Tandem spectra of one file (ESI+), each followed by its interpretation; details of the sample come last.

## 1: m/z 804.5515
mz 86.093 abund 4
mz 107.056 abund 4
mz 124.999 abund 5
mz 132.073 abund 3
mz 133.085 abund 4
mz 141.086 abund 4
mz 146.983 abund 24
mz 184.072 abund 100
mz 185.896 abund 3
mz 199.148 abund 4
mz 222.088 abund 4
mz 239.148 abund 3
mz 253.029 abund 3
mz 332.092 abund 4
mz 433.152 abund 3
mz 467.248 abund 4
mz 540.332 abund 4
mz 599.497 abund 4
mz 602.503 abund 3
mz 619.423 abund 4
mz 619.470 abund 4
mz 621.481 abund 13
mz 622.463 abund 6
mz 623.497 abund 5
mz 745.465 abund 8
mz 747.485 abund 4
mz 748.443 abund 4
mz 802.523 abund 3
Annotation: Likely the lipid PC 38:7 (C46H78NO8P, [M+H]+). It comes off at 5.1 min.
Peak assignments: 623.497 C34H72O7P+ loss of C12H7NO | 621.481 C34H70O7P+ loss of C12H9NO | 599.497 C39H67O4+ | 222.088 C8H17NO4P+ | 184.072 C5H15NO4P+ | 146.983 C4H4O4P+ | 124.999 C2H6O4P+

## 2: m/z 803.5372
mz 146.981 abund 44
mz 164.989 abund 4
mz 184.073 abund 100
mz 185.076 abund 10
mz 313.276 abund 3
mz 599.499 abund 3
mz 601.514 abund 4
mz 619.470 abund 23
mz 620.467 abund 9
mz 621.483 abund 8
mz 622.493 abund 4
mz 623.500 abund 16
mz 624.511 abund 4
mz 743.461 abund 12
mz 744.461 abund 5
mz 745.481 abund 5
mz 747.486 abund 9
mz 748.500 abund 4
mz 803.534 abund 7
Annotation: A weak lead: PC 38:8, C46H76NO8P, [M+H]+. The selected precursor is its M+1 isotope peak. It comes off at 6.0 min.

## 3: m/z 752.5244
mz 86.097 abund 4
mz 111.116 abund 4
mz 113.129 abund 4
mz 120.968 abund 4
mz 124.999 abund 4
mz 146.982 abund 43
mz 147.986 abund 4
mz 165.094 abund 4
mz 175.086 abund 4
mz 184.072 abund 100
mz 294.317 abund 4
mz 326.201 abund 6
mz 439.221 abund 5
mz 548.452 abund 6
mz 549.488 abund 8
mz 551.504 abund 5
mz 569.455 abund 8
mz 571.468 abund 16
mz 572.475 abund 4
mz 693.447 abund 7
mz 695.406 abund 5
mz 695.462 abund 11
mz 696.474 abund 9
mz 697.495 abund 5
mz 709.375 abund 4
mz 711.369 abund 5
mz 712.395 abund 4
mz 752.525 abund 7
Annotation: Best ion formula, uncertain: C42H75NO8P+. This scan alone may not settle the call. It comes off at 6.3 min.
Peak assignments: 752.525 precursor | 695.462 C39H68O8P+ loss of C3H7N | 693.447 C39H66O8P+ loss of C3H9N | 571.468 C37H63O4+ loss of C5H12NO4P | 569.455 C37H61O4+ loss of C5H14NO4P | 439.221 C23H36O6P+ | 184.072 C5H15NO4P+ | 124.999 C2H6O4P+

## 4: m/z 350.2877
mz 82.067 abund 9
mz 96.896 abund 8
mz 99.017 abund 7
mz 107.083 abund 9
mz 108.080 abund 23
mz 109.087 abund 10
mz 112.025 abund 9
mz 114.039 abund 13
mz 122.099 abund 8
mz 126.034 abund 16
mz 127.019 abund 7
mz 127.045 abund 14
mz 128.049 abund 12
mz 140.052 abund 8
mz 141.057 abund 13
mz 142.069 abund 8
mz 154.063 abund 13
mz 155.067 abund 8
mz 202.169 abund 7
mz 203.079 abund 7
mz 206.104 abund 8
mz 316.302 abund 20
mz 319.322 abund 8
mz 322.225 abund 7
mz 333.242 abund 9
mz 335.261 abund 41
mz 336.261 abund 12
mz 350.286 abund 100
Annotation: Small ions: 128.049 C9H6N+, 108.080 C7H10N+. It comes off at 7.5 min.

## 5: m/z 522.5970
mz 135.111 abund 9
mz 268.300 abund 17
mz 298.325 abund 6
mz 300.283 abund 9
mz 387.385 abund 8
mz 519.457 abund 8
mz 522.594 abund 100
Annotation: Best ion formula, uncertain: C36H76N+. It comes off at 7.8 min.

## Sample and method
Source: Mus musculus
Instrument: impact
Material: feces
Genotype: ApoE knockout
Project: ApoE-Knockout Mice Hypoxia Antibiotics
